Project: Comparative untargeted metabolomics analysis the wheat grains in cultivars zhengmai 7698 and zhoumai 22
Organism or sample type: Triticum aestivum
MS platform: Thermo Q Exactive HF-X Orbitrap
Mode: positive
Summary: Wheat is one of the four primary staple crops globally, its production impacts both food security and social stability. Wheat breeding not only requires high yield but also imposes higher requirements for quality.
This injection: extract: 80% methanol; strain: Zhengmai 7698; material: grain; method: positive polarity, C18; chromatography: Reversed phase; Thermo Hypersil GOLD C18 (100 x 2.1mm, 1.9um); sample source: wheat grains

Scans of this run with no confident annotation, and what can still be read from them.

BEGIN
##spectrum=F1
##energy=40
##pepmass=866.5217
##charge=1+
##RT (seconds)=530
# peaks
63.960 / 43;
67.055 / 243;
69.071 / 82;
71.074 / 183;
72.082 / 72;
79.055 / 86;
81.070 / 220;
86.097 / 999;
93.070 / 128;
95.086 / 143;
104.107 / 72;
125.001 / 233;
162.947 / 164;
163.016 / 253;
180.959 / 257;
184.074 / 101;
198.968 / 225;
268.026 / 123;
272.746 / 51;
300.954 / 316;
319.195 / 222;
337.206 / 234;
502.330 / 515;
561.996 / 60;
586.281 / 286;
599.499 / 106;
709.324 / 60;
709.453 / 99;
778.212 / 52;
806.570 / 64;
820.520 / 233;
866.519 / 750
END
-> Precursor loses CH2O2 to 820.520. By mass alone: 104.107 C5H14NO+, 95.086 C7H11+, 93.070 C7H9+, 86.097 C5H12N+, 81.070 C6H9+, 79.055 C6H7+, 72.082 C4H10N+, 69.071 C5H9+, 67.055 C5H7+.

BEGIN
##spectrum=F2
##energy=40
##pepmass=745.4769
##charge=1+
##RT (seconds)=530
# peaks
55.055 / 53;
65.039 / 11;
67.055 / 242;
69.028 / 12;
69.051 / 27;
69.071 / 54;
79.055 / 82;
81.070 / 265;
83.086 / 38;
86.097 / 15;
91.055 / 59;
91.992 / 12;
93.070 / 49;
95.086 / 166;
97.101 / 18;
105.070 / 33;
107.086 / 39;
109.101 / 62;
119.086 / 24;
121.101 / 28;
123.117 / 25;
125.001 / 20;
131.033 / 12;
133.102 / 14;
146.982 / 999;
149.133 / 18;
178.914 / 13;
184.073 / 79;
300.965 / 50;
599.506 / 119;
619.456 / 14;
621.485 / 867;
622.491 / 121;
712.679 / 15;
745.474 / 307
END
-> By mass alone: 109.101 C8H13+, 95.086 C7H11+, 91.055 C7H7+, 81.070 C6H9+, 79.055 C6H7+, 69.071 C5H9+, 67.055 C5H7+, 55.055 C4H7+.

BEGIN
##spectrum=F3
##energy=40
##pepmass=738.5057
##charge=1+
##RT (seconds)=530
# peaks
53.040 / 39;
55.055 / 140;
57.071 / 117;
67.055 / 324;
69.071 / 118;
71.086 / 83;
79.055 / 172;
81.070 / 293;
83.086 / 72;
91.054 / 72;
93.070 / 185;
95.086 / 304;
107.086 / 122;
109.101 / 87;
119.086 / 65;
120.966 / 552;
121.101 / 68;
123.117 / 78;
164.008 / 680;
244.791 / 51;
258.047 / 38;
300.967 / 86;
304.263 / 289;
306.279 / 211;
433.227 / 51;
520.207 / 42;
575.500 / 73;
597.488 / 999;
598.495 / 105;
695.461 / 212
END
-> Likely the lipid PE 34:2 (C39H74NO8P, [M+Na]+). This ion alone may not settle the call. (p = 0.89).
Peak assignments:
695.461 = C37H69NaO8P+ (C2H5N lost)
575.500 = C35H68NaO4+
304.263 = C18H35NNaO+
164.008 = C2H8NNaO4P+
123.117 = C9H15+
121.101 = C9H13+
119.086 = C9H11+
109.101 = C8H13+
107.086 = C8H11+
95.086 = C7H11+
93.070 = C7H9+
91.054 = C7H7+
83.086 = C6H11+
81.070 = C6H9+
79.055 = C6H7+
71.086 = C5H11+
69.071 = C5H9+
67.055 = C5H7+
57.071 = C4H9+
55.055 = C4H7+

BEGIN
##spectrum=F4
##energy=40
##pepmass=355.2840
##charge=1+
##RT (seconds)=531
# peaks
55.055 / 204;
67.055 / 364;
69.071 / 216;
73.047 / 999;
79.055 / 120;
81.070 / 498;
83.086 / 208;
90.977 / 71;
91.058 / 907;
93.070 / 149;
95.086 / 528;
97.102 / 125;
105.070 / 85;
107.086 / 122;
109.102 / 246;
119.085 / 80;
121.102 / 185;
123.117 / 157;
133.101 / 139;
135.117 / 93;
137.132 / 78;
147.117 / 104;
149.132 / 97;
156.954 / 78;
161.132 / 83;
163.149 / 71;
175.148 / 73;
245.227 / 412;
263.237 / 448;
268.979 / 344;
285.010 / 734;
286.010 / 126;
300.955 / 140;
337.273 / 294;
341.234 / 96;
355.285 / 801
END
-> C21H39O4+; most likely C21H38O4 as [M+H]+. No structure assigned. (p = 0.72).
Peak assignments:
355.285 = C21H39O4+ precursor
337.273 = C21H37O3+ (H2O lost)
263.237 = C18H31O+ (C3H8O3 lost)
245.227 = C18H29+
175.148 = C13H19+
163.149 = C12H19+
161.132 = C12H17+
149.132 = C11H17+
147.117 = C11H15+
137.132 = C10H17+
135.117 = C10H15+
133.101 = C10H13+
123.117 = C9H15+
121.102 = C9H13+
119.085 = C9H11+
109.102 = C8H13+
107.086 = C8H11+
105.070 = C8H9+
97.102 = C7H13+
95.086 = C7H11+
93.070 = C7H9+
83.086 = C6H11+
81.070 = C6H9+
79.055 = C6H7+
69.071 = C5H9+
67.055 = C5H7+
55.055 = C4H7+

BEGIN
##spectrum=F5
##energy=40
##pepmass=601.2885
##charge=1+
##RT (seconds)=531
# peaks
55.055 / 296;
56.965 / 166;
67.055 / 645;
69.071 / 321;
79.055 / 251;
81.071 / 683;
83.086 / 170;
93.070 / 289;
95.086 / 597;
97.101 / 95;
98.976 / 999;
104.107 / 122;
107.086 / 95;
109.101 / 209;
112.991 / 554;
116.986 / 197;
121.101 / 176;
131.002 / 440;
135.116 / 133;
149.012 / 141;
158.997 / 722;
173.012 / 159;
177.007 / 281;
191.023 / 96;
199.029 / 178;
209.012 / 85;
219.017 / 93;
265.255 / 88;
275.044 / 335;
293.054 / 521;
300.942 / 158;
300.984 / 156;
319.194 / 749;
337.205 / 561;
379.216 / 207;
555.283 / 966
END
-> Precursor loses CH2O2 to 555.283. By mass alone: 121.101 C9H13+, 109.101 C8H13+, 107.086 C8H11+, 104.107 C5H14NO+, 97.101 C7H13+, 95.086 C7H11+, 93.070 C7H9+, 83.086 C6H11+, 81.071 C6H9+, 79.055 C6H7+, 69.071 C5H9+, 67.055 C5H7+, 55.055 C4H7+.

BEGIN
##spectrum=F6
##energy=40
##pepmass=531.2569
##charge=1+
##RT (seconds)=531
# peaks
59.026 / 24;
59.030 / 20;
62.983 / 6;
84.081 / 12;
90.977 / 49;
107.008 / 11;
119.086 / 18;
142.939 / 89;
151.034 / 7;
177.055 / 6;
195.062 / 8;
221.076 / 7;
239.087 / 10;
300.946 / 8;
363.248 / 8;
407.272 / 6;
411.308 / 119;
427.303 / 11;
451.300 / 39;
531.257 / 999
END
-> Precursor loses SO3 to 451.300. By mass alone: 119.086 C9H11+, 84.081 C5H10N+.

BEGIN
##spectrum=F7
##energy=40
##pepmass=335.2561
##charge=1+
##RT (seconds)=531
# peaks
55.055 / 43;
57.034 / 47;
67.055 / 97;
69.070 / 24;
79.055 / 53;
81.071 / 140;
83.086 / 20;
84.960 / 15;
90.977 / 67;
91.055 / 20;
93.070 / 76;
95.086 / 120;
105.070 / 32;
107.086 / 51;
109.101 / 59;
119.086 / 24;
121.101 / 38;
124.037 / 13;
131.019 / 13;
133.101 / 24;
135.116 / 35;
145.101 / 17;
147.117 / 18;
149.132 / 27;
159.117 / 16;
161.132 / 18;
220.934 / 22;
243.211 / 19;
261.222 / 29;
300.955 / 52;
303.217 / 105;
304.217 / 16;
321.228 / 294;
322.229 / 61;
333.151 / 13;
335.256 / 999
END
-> By mass alone: 159.117 C12H15+, 149.132 C11H17+, 133.101 C10H13+, 121.101 C9H13+, 119.086 C9H11+, 109.101 C8H13+, 107.086 C8H11+, 105.070 C8H9+, 95.086 C7H11+, 93.070 C7H9+, 91.055 C7H7+, 83.086 C6H11+, 81.071 C6H9+, 79.055 C6H7+, 69.070 C5H9+, 67.055 C5H7+, 57.034 C3H5O+, 55.055 C4H7+.

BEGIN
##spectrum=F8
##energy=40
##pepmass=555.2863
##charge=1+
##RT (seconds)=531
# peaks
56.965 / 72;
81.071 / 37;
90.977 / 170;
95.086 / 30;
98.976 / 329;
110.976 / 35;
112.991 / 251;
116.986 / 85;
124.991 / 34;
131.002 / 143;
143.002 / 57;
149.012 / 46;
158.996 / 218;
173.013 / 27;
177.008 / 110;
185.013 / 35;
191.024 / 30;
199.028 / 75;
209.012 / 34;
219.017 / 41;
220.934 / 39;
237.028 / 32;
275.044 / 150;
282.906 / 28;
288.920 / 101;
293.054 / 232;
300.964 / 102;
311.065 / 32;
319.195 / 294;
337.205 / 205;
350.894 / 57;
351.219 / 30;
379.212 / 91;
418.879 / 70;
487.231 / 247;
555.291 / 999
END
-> By mass alone: 95.086 C7H11+, 81.071 C6H9+.

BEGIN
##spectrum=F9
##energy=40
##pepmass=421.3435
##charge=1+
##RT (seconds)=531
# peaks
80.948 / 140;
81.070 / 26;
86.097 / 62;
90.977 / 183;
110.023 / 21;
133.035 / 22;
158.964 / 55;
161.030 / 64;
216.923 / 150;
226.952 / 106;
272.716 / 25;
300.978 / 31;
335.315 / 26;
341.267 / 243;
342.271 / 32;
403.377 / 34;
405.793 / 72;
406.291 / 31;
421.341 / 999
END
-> By mass alone: 110.023 C5H4NO2+, 86.097 C5H12N+, 81.070 C6H9+.

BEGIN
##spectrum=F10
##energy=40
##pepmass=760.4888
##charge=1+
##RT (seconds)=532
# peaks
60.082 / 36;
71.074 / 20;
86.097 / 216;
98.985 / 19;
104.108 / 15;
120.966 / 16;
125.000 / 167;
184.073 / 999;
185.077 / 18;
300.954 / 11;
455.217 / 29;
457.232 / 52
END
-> Best ion formula, uncertain: C41H72NNaO8P+. A better scan would help confirm this. (p = 0.85) The spectrum may be mixed.
Peak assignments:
457.232 = C21H39NaO7P+
86.097 = C5H12N+

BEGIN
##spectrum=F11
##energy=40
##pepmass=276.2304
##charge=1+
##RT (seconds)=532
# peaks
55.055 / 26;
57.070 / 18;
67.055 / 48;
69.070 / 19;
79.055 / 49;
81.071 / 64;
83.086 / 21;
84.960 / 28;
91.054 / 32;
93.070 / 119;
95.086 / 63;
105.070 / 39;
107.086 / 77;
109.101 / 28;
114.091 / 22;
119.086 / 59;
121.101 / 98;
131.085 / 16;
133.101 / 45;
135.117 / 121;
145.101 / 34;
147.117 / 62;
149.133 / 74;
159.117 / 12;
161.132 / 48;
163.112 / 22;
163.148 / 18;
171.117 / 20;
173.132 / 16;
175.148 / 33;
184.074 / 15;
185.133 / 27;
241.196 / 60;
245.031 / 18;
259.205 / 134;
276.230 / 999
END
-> A weak lead: FA 16:1 amide, C16H31NO, [M+Na]+. This ion alone may not settle the call. (p = 0.68).
Peak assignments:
276.230 = C16H31NNaO+ precursor
259.205 = C16H28NaO+ (NH3 lost)
175.148 = C13H19+
163.148 = C12H19+
149.133 = C11H17+
147.117 = C11H15+
135.117 = C10H15+
133.101 = C10H13+
121.101 = C9H13+
119.086 = C9H11+
114.091 = C6H12NO+
109.101 = C8H13+
107.086 = C8H11+
105.070 = C8H9+
95.086 = C7H11+
93.070 = C7H9+
91.054 = C7H7+
83.086 = C6H11+
81.071 = C6H9+
79.055 = C6H7+
69.070 = C5H9+
67.055 = C5H7+
57.070 = C4H9+
55.055 = C4H7+

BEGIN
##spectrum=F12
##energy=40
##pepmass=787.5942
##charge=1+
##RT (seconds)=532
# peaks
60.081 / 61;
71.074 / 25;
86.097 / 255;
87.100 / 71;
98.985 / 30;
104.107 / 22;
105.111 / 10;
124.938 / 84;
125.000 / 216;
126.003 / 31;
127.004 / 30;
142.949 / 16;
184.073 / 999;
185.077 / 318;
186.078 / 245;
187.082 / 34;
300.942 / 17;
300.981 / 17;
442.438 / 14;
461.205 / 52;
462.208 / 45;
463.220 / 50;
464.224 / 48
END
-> By mass alone: 86.097 C5H12N+, 60.081 C3H10N+.

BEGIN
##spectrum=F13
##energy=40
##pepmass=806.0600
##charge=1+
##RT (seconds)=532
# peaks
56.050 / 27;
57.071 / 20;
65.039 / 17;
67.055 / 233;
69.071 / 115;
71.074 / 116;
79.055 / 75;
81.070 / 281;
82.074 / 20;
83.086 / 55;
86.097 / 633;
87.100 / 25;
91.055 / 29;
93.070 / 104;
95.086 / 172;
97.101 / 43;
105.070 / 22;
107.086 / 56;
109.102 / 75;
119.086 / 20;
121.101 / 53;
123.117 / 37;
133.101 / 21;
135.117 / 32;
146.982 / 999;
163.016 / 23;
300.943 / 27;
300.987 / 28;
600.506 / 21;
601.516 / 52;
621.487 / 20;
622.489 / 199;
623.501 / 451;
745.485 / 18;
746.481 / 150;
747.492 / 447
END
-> By mass alone: 121.101 C9H13+, 109.102 C8H13+, 107.086 C8H11+, 95.086 C7H11+, 93.070 C7H9+, 86.097 C5H12N+, 83.086 C6H11+, 81.070 C6H9+, 79.055 C6H7+, 69.071 C5H9+, 67.055 C5H7+. The spectrum may be mixed.

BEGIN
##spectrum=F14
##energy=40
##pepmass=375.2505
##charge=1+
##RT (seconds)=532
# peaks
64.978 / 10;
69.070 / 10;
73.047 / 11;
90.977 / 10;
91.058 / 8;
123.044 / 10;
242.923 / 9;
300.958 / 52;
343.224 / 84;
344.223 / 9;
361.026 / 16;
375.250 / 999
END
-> Best ion formula, uncertain: C21H36NaO4+. Possibly formed in the source.

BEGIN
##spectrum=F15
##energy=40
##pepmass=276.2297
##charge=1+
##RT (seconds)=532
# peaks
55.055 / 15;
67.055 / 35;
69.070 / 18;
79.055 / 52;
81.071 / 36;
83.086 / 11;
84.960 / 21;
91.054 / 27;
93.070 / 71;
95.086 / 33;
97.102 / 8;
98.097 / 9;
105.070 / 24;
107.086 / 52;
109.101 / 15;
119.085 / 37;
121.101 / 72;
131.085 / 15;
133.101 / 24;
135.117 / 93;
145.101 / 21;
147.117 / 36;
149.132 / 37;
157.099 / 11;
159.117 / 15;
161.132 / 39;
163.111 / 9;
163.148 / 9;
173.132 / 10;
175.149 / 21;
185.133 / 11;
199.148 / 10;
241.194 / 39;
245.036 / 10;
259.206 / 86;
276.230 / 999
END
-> A weak lead: FA 16:1 amide, C16H31NO, [M+Na]+. This ion alone may not settle the call. (p = 0.70).
Peak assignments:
276.230 = C16H31NNaO+ precursor
175.149 = C13H19+
163.148 = C12H19+
149.132 = C11H17+
147.117 = C11H15+
135.117 = C10H15+
133.101 = C10H13+
121.101 = C9H13+
119.085 = C9H11+
109.101 = C8H13+
107.086 = C8H11+
105.070 = C8H9+
98.097 = C6H12N+
97.102 = C7H13+
95.086 = C7H11+
93.070 = C7H9+
91.054 = C7H7+
83.086 = C6H11+
81.071 = C6H9+
79.055 = C6H7+
69.070 = C5H9+
67.055 = C5H7+
55.055 = C4H7+

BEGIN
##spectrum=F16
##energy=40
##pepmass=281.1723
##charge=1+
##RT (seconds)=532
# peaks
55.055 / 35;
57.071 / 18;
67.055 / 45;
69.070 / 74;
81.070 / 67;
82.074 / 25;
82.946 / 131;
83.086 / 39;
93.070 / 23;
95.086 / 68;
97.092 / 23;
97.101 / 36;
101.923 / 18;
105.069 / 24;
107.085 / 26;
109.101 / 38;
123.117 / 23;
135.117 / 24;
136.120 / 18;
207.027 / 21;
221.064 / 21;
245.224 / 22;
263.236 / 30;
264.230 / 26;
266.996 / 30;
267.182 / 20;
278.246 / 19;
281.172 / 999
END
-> C14H26NaO4+; most likely C14H26O4 as [M+Na]+. No structure assigned. (p = 0.72).
Peak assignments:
281.172 = C14H26NaO4+ precursor
135.117 = C10H15+
123.117 = C9H15+
109.101 = C8H13+
107.085 = C8H11+
105.069 = C8H9+
97.101 = C7H13+
95.086 = C7H11+
93.070 = C7H9+
83.086 = C6H11+
81.070 = C6H9+
69.070 = C5H9+
67.055 = C5H7+
57.071 = C4H9+
55.055 = C4H7+
